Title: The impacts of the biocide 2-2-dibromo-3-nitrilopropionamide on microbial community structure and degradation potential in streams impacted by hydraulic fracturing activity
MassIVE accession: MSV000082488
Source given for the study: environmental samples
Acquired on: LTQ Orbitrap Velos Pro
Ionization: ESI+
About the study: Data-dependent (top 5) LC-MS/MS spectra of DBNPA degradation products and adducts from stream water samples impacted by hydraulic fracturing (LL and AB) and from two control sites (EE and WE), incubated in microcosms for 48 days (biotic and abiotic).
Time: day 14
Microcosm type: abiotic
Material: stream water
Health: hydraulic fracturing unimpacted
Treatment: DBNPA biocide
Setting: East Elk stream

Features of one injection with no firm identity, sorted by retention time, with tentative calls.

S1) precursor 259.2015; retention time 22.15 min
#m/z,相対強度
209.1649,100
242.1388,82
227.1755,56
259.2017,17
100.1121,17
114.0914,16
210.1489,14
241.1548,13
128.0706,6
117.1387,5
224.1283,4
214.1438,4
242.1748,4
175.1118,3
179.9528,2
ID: No annotation.

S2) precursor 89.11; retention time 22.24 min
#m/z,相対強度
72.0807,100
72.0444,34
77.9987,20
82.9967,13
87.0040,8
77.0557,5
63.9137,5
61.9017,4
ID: No annotation.

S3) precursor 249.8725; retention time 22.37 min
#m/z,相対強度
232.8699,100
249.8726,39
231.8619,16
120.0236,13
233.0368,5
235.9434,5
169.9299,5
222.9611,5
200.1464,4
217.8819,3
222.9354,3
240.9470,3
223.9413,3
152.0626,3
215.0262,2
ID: Likely inorganic or metal-containing ion.

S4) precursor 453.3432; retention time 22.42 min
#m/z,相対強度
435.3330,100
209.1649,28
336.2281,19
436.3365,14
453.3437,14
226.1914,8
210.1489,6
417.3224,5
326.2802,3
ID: No confident match or formula.

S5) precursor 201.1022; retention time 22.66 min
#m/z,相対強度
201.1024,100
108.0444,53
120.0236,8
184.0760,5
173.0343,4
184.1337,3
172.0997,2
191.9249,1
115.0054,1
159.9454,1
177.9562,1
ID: Not annotated.

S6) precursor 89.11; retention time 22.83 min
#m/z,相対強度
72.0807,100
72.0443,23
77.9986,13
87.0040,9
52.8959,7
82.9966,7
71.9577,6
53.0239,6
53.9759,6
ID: Unassigned.

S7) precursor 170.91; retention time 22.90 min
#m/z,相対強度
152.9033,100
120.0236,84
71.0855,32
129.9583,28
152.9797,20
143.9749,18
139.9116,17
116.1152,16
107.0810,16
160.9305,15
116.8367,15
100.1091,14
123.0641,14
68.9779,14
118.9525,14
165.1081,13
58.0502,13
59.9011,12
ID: No confident match or formula.

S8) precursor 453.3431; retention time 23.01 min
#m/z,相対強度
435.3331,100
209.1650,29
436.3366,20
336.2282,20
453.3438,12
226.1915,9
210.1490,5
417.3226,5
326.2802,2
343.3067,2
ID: Unassigned.

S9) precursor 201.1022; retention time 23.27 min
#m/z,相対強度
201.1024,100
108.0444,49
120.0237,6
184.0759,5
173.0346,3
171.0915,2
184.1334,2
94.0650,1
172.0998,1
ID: Unknown.

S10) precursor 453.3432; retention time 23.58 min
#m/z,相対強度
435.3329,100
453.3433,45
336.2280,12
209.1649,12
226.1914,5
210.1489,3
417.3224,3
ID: Unassigned.

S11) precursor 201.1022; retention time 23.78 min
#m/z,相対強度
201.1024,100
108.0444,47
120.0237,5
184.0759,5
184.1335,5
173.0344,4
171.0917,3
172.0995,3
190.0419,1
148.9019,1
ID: No confident match or formula.

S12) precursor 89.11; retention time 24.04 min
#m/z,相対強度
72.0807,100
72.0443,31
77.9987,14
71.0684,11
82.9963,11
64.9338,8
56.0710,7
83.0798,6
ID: No annotation.

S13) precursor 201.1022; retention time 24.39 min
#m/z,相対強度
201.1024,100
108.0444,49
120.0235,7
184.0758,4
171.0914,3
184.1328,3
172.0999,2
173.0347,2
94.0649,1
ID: No confident match or formula.

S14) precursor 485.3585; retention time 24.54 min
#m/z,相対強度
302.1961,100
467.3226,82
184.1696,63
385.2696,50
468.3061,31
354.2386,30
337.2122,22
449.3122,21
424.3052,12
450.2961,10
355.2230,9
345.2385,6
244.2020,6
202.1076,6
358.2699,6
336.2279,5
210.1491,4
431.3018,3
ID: No confident match or formula.

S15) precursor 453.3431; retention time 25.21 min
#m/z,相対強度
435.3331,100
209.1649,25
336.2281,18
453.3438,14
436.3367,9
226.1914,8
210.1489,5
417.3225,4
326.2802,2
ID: No confident match or formula.

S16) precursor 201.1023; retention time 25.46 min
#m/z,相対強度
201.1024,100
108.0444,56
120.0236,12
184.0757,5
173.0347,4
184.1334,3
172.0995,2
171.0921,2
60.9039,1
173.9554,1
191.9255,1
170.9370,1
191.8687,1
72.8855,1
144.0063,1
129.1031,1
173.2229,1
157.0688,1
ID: Unassigned.

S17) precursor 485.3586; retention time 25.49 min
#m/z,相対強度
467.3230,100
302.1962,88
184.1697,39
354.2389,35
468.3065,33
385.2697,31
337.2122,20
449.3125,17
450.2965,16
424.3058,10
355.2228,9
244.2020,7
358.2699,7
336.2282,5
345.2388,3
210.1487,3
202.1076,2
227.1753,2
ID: No confident match or formula.

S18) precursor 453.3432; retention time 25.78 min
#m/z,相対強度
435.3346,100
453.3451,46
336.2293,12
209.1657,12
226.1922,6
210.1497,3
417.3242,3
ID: No annotation.

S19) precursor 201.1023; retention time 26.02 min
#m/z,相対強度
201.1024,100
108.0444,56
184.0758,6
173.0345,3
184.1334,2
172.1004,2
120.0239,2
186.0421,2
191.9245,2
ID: Not annotated.

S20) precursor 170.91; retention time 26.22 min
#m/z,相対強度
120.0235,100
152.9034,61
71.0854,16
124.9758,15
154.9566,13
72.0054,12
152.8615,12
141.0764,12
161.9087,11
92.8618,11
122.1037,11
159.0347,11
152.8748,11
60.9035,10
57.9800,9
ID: Not annotated.

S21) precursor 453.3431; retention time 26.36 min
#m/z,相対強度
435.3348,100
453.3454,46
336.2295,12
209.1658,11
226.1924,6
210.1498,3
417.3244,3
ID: Unassigned.

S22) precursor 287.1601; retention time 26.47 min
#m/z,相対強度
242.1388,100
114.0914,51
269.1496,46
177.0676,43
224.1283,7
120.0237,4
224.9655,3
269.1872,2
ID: No annotation.

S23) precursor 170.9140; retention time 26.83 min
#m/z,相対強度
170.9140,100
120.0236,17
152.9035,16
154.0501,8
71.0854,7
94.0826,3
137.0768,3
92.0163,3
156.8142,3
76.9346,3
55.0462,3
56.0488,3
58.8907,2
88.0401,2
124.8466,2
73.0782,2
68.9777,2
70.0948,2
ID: Not annotated.

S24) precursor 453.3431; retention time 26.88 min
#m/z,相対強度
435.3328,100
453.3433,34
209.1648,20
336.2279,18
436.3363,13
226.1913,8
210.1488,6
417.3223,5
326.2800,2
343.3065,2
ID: No confident match or formula.

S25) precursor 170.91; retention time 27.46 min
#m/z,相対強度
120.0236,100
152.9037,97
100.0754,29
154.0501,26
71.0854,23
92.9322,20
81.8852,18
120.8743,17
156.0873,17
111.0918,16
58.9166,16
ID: No confident match or formula.
